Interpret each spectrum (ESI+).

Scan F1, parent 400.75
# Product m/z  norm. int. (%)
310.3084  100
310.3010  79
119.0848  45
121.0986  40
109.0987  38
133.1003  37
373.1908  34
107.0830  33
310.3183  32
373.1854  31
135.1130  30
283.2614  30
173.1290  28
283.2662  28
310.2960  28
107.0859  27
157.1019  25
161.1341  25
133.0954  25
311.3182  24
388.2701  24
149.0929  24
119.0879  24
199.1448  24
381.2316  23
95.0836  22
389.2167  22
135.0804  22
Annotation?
Small ions: 173.1290 C8H17N2O2+, 135.1130 C5H15N2O2+, 135.0804 C9H11O+, 107.0859 C8H11+. RT 1650 s.

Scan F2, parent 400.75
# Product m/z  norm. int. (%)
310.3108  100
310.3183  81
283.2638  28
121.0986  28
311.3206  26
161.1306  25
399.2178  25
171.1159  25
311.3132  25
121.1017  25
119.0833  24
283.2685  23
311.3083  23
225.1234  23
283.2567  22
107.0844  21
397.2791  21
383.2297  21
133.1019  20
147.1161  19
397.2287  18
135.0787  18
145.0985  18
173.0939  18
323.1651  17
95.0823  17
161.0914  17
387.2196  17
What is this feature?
Small ions: 121.1017 C9H13+. RT 1648 s.

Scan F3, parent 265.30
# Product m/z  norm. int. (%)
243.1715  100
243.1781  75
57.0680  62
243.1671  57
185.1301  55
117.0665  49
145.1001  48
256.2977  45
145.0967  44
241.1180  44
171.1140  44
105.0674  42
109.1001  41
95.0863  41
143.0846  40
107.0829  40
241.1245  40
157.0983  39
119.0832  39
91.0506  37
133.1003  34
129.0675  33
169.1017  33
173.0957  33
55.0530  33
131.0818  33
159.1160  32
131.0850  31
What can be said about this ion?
Unassigned. RT 1648 s.

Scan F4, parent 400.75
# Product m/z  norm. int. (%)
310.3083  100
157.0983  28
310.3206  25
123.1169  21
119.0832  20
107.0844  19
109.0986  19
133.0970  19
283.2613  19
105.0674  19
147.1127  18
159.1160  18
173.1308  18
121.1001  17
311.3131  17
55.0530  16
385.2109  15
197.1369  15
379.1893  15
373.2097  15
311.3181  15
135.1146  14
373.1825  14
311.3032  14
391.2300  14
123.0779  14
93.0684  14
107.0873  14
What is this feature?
Small ions: 147.1127 C6H15N2O2+, 123.1169 C9H15+. RT 1648 s.

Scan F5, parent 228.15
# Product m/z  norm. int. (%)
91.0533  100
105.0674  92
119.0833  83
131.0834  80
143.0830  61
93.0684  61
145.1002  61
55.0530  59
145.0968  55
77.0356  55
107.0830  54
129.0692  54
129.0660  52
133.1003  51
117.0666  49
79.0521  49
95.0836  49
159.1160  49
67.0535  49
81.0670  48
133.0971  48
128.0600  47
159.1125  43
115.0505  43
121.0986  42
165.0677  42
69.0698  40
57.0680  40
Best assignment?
Small ions: 69.0698 C5H9+. RT 1650 s.

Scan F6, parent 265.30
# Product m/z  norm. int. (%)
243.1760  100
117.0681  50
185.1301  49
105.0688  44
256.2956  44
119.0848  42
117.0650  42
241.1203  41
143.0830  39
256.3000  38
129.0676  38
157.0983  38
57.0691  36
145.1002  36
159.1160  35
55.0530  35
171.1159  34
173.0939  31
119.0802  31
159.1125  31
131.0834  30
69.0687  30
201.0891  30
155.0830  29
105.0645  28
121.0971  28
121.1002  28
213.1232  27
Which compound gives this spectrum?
No confident match or formula. RT 1648 s.

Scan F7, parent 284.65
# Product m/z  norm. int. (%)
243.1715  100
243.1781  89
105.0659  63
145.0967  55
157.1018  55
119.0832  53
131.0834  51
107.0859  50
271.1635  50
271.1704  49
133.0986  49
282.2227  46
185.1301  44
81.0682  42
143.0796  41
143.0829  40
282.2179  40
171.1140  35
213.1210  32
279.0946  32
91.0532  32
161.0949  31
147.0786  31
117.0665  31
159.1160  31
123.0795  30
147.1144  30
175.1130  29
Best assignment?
Unassigned. RT 1648 s.

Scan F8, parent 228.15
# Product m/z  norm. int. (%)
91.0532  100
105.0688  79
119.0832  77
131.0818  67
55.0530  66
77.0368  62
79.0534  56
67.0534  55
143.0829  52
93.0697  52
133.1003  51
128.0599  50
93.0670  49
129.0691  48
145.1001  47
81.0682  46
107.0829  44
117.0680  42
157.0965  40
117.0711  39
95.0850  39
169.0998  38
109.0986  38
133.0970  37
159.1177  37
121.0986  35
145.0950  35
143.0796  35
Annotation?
Small ions: 93.0697 C7H9+. RT 1648 s.

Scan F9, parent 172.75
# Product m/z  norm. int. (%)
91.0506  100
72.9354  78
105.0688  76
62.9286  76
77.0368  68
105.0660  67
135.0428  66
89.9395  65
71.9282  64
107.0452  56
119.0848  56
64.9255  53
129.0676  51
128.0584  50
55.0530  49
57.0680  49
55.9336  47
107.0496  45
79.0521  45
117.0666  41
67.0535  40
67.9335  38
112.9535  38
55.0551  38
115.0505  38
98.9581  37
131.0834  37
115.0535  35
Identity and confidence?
Unknown. RT 1649 s.

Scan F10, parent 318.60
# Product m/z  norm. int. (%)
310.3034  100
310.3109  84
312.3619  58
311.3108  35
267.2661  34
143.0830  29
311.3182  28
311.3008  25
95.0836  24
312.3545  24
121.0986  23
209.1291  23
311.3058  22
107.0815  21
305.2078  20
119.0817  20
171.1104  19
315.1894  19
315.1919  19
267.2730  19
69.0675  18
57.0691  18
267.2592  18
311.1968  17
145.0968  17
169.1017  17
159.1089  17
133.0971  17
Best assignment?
Small ions: 107.0815 C3H11N2O2+. RT 1650 s.

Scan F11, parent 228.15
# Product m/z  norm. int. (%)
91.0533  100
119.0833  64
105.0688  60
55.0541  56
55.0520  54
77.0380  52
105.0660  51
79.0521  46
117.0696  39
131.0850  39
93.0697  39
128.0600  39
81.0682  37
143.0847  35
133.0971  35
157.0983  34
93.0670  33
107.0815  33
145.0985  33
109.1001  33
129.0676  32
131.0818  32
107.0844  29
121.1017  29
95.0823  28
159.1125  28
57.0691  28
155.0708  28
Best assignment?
Small ions: 121.1017 C9H13+, 117.0696 C9H9+, 107.0815 C3H11N2O2+, 93.0697 C7H9+, 55.0541 C4H7+. RT 1647 s.

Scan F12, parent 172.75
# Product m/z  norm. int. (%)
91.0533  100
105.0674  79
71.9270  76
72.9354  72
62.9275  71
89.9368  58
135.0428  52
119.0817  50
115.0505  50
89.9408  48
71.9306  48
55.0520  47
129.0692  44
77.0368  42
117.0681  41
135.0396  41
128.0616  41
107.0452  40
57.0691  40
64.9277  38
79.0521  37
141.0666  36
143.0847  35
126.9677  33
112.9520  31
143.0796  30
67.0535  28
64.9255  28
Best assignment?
Unknown. RT 1650 s.

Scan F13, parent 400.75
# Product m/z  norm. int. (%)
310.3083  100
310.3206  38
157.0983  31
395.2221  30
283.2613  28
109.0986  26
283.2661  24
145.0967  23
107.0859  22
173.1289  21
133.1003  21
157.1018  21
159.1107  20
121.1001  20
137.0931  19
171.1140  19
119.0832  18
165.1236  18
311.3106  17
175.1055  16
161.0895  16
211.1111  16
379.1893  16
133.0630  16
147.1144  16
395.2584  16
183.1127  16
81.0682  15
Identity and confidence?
Small ions: 173.1289 C8H17N2O2+, 165.1236 C6H17N2O3+, 107.0859 C8H11+. RT 1649 s.

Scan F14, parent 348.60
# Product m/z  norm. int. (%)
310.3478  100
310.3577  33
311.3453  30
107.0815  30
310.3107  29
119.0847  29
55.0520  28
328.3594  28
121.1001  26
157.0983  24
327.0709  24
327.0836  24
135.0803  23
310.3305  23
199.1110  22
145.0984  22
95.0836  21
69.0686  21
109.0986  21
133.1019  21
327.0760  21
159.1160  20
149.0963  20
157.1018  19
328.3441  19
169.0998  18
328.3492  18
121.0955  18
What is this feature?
Small ions: 135.0803 C9H11O+, 107.0815 C3H11N2O2+. RT 1648 s.

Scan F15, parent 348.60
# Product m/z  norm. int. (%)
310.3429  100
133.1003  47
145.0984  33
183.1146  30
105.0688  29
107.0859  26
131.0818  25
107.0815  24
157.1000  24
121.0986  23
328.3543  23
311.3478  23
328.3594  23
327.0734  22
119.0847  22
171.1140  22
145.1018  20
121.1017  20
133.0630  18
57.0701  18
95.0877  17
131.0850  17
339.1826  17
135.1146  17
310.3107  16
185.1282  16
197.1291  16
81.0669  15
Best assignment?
Small ions: 121.1017 C9H13+, 107.0859 C8H11+, 107.0815 C3H11N2O2+, 57.0701 C4H9+. RT 1649 s.

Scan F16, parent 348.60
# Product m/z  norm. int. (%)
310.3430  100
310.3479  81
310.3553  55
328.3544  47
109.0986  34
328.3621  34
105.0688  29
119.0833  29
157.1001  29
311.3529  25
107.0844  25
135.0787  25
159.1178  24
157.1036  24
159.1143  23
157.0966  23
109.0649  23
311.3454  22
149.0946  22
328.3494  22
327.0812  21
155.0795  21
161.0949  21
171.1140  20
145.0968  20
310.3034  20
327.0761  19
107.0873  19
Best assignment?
Small ions: 109.0649 C7H9O+. RT 1648 s.

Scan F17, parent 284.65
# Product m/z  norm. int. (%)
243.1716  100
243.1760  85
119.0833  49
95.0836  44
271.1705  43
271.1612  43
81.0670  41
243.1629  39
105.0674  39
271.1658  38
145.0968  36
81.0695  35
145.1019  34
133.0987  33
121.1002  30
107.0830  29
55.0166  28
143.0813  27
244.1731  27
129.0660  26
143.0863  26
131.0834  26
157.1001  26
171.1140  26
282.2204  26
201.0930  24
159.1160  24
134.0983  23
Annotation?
Small ions: 81.0695 C6H9+. RT 1648 s.

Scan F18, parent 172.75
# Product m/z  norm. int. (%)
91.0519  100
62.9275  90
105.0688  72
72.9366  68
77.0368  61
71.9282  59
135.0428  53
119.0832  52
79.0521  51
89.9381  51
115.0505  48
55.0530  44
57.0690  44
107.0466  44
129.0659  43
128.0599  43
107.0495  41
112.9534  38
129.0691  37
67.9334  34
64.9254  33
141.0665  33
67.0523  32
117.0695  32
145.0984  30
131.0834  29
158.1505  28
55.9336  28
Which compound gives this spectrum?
Unassigned. RT 1649 s.

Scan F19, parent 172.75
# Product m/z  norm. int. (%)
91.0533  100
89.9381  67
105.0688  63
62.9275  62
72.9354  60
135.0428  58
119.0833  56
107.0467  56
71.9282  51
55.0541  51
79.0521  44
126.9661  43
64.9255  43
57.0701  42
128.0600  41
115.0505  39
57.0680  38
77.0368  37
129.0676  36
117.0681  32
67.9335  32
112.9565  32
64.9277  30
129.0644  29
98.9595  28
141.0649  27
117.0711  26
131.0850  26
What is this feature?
Unassigned. RT 1647 s.

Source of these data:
Organism listed for the study: Water
Study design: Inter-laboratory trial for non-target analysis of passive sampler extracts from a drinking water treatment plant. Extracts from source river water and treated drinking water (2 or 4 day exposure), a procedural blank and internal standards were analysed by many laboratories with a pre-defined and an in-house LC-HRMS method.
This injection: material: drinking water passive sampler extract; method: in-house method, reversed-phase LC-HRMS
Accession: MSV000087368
